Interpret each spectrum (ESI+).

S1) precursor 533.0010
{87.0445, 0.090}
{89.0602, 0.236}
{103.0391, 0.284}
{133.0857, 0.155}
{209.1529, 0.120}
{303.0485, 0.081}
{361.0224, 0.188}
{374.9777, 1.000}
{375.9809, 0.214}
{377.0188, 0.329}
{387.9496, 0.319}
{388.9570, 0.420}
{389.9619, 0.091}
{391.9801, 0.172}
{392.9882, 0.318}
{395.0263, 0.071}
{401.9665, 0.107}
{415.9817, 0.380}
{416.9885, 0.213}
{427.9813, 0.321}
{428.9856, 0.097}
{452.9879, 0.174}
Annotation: Likely inorganic or metal-containing ion. (p = 0.80). Retention 27.7 min.

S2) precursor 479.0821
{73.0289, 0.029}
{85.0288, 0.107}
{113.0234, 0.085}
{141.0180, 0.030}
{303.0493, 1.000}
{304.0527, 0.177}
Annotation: The ion is C21H19O13+. Retention 27.7 min.

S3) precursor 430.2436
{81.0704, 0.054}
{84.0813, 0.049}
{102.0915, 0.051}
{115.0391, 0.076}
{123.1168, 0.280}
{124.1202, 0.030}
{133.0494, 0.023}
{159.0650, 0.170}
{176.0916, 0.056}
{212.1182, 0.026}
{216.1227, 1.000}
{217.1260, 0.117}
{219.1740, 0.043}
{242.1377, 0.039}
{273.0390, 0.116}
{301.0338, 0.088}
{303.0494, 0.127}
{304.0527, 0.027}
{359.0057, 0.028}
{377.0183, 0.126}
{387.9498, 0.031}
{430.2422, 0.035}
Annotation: [M+H]+ of C21H35NO8, probably COC(=O)CCC(=O)OCCN1C(C)(C)CC(OC(=O)CCC(=O)OC)CC1(C)C. (p = 0.75). Retention 27.7 min.
Structure candidates for C21H35NO8 [M+H]+, most likely first: 0.75 COC(=O)CCC(=O)OCCN1C(C)(C)CC(OC(=O)CCC(=O)OC)CC1(C)C; 0.25 other
Fragment ions: m/z 81.0704 C6H9+; m/z 84.0813 C5H10N+ tetrahydropyridinium (piperidine type); m/z 102.0915 C5H12NO+; m/z 115.0391 C5H7O3+ (*C(=O)CCC(=O)OC); m/z 123.1168 C9H15+; m/z 159.0650 C7H11O4+ (*CCOC(=O)CCC(=O)OC); m/z 176.0916 C7H14NO4+; m/z 216.1227 C10H18NO4+; m/z 219.1740 C15H23O+; m/z 430.2422 precursor

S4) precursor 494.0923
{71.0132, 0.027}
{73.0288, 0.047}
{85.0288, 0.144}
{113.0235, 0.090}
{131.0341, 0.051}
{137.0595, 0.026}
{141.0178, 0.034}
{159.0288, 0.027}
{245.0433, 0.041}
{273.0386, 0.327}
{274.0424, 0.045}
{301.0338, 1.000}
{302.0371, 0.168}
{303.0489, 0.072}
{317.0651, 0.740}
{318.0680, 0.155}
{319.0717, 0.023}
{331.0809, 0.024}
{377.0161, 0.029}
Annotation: Tentative composition C21H20NO13+. (p = 0.71). Retention 27.7 min.
Fragment ions: m/z 73.0288 C3H5O2+; m/z 85.0288 C4H5O2+; m/z 113.0235 C5H5O3+; m/z 131.0341 C5H7O4+; m/z 301.0338 C15H9O7+; m/z 317.0651 C16H13O7+

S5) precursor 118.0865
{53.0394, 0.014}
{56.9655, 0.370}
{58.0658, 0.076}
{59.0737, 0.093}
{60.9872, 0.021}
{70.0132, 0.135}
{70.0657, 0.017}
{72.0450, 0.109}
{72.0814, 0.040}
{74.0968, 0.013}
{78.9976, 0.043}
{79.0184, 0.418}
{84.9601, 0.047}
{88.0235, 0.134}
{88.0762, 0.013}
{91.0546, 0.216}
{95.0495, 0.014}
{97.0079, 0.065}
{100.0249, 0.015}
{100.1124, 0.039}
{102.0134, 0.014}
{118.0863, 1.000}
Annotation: Mass differences fit C2H6O to 72.0450, C2H4O2 to 58.0658. Low-mass fragments fit 72.0450 C3H6NO+. Retention 27.8 min.

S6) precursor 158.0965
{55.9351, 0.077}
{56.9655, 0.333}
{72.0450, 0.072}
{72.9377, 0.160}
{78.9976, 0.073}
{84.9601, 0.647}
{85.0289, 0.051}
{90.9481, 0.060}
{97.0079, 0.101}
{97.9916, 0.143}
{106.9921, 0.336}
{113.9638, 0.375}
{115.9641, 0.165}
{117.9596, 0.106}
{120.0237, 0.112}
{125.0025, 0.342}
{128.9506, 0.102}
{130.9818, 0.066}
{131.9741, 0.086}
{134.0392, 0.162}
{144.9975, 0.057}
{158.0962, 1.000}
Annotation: Unknown. Retention 27.8 min.

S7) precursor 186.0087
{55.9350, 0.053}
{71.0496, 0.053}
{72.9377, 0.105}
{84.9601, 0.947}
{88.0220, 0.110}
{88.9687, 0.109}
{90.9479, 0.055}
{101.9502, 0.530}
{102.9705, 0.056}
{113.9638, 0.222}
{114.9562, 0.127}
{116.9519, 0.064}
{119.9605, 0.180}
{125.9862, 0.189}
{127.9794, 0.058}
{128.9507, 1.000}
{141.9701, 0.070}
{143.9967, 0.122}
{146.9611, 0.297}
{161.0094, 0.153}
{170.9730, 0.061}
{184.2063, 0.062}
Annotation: Likely inorganic or metal-containing ion. (p = 0.80). Retention 27.8 min.

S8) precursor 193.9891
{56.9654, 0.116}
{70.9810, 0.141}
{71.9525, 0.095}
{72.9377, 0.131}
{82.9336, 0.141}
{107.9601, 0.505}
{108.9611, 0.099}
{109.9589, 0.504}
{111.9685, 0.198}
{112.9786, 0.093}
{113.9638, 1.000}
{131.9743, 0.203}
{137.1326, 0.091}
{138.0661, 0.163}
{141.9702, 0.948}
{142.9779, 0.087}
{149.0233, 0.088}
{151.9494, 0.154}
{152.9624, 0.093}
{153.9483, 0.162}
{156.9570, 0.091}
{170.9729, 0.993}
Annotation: Likely inorganic or metal-containing ion. (p = 0.80). Retention 27.8 min.

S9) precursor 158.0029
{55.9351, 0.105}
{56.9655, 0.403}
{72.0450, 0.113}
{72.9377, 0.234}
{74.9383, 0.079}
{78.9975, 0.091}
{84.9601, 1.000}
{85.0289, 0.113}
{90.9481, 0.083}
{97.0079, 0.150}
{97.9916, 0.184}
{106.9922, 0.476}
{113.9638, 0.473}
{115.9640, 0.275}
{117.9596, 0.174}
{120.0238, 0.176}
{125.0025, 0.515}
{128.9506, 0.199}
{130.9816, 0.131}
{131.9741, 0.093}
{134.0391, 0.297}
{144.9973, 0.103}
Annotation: Likely inorganic or metal-containing ion. (p = 0.80). Retention 27.8 min.

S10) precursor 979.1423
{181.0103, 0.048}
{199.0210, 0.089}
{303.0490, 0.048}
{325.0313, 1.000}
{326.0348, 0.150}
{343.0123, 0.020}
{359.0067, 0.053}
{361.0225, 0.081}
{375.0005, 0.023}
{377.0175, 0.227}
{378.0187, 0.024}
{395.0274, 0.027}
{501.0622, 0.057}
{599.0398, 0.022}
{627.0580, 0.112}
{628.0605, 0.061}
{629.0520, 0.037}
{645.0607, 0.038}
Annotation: Tentatively Quercetin-3-O-glucuronide, O=C(O)C1OC(Oc2c(-c3ccc(O)c(O)c3)oc3cc(O)cc(O)c3c2=O)C(O)C(O)C1O or a related isomer (C21H18O13, [2M+Na]+). This ion alone may not settle the call. (p = 0.50). Retention 27.8 min.
Fragment ions: m/z 181.0103 C6H6NaO5+; m/z 199.0210 C6H8NaO6+; m/z 325.0313 C15H10NaO7+; m/z 359.0067 C7H12NaO15+; m/z 361.0225 C7H14NaO15+; m/z 377.0175 C7H14NaO16+; m/z 627.0580 C26H20NaO17+

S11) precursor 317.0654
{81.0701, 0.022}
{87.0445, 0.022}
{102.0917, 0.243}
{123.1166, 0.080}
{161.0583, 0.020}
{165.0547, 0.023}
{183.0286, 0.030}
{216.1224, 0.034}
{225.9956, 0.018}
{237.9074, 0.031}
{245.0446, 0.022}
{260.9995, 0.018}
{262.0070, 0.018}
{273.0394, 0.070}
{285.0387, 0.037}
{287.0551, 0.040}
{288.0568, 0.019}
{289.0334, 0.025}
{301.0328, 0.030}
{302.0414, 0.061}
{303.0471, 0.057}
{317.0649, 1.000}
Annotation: The ion is C16H13O7+. Retention 27.8 min.

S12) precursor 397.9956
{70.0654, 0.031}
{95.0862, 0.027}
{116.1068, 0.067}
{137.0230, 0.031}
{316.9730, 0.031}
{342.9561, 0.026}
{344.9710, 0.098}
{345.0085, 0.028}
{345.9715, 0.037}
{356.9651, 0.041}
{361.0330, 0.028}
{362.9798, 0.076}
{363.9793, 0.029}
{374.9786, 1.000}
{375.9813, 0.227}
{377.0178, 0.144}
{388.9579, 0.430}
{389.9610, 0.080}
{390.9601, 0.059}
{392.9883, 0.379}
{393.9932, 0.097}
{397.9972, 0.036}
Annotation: Likely inorganic or metal-containing ion. (p = 0.80). Retention 27.8 min.

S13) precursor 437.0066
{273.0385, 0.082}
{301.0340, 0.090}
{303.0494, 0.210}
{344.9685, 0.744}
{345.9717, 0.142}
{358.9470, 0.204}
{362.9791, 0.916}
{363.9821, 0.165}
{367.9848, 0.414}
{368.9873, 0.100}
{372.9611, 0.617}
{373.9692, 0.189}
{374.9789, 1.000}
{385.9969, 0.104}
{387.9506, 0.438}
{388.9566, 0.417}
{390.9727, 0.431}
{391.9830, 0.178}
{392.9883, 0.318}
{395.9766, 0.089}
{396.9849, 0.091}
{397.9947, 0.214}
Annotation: Likely inorganic or metal-containing ion. (p = 0.80). Retention 27.8 min.

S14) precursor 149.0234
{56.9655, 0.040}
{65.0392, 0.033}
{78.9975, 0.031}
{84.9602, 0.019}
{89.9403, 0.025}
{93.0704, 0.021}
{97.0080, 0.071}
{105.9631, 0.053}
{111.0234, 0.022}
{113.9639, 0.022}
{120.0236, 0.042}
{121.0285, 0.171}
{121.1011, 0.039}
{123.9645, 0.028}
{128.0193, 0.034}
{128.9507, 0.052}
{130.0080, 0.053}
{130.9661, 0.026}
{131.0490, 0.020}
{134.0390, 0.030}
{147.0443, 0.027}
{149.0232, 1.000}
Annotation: The ion is C8H5O3+. Retention 27.8 min.

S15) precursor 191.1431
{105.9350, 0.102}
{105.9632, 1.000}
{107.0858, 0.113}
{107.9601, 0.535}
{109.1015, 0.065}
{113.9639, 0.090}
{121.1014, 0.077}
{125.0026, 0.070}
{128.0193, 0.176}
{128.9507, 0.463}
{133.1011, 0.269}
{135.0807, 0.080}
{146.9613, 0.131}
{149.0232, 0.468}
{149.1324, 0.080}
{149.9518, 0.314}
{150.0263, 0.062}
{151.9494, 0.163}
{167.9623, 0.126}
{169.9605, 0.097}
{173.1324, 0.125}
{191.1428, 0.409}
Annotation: Tentative composition C13H19O+. Some main peaks are unassigned, so the spectrum may be mixed. Retention 27.9 min.

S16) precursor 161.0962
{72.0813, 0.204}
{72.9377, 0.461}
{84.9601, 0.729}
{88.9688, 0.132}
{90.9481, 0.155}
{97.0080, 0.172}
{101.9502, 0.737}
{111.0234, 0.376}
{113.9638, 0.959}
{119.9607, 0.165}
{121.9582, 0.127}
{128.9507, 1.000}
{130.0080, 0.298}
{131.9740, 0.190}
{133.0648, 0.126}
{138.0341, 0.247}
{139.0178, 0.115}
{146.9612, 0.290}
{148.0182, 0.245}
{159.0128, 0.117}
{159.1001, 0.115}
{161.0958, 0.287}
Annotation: Tentative composition C11H13O+. This spectrum alone may not be enough to confirm it. Some main peaks are unassigned, so the spectrum may be mixed. Retention 27.9 min.

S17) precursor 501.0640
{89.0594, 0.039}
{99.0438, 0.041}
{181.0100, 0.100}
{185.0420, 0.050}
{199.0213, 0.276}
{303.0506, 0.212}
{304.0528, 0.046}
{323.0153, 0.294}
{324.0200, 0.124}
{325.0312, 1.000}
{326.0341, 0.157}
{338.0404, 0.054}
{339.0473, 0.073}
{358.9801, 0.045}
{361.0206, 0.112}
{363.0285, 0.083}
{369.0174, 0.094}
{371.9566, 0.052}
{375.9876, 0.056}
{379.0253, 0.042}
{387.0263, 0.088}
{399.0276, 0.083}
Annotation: Likely Quercetin-3-O-glucuronide, O=C(O)C1OC(Oc2c(-c3ccc(O)c(O)c3)oc3cc(O)cc(O)c3c2=O)C(O)C(O)C1O or a close isomer (C21H18O13, [M+Na]+). Class: Flavonoids. (p = 0.70). Retention 27.9 min.
Fragment ions: m/z 99.0438 C5H7O2+; m/z 181.0100 C6H6NaO5+; m/z 185.0420 C6H10NaO5+; m/z 199.0213 C6H8NaO6+; m/z 303.0506 C15H11O7+; m/z 325.0312 C15H10NaO7+; m/z 339.0473 C16H12NaO7+

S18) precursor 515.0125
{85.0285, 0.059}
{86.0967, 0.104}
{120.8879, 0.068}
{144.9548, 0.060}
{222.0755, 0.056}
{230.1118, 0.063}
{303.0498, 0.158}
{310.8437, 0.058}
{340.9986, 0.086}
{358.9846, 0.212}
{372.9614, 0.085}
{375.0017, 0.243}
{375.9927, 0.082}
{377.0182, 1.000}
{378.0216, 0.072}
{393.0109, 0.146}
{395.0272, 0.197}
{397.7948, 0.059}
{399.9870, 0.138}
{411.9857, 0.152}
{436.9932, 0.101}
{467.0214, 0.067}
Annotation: Low-mass fragments fit 86.0967 C5H12N+, 85.0285 C4H5O2+. Retention 27.9 min.

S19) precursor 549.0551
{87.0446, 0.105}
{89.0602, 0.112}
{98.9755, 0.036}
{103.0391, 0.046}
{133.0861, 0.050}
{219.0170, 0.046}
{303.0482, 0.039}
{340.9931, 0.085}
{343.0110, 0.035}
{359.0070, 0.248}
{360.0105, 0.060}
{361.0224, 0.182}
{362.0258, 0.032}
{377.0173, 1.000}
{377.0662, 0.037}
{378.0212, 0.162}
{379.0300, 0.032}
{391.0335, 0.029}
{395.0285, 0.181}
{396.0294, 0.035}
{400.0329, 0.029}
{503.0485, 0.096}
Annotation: Low-mass fragments fit 89.0602 C4H9O2+, 87.0446 C4H7O2+. Retention 27.9 min.

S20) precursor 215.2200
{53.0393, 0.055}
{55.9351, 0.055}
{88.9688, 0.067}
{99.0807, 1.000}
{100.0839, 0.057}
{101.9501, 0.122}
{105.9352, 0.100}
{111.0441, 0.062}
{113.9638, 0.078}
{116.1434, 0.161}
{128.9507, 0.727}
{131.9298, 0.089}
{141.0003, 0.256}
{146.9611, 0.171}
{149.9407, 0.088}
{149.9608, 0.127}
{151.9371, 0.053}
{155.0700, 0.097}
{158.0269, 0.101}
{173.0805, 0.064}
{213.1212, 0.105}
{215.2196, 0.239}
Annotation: No confident match or formula. Retention 27.9 min.

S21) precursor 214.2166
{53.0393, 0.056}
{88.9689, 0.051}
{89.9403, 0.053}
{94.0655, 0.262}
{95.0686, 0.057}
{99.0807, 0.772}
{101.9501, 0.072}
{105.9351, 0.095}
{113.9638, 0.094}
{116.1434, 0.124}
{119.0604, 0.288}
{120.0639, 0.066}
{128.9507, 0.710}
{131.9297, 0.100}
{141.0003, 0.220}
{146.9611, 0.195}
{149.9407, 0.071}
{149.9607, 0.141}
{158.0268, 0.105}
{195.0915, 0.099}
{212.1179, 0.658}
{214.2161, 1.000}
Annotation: Tentative composition C13H28NO+. Retention 28.0 min.

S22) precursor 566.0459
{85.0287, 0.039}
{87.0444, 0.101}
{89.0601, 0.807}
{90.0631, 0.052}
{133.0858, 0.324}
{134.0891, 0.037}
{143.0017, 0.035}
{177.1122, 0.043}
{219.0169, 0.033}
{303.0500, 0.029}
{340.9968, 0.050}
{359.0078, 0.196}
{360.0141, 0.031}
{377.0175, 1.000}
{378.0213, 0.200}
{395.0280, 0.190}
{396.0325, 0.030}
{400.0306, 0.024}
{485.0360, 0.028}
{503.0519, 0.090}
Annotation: Low-mass fragments fit 133.0858 C6H13O3+, 89.0601 C4H9O2+, 87.0444 C4H7O2+. Retention 28.0 min.

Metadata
Sample origin: Nelumbo nucifera
MS platform: Q Exactive
Study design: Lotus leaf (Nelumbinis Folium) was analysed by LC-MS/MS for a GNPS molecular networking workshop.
This injection: material: leaf; method: Q Exactive
Title: Workshop molecular network
